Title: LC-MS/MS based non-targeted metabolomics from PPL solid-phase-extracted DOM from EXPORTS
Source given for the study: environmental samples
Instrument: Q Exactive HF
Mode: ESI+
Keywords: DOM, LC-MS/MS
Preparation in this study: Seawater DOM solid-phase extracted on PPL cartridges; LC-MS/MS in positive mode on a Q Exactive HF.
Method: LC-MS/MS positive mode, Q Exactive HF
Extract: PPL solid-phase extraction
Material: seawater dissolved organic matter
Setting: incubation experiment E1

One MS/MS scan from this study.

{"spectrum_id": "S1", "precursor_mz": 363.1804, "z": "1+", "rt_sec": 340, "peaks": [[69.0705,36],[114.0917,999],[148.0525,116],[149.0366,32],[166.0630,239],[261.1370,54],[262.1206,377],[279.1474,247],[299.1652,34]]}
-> Ion C20H27O6+, likely [M+H]+ of C20H26O6; structure open. Some main peaks are unassigned, so the spectrum may be mixed.
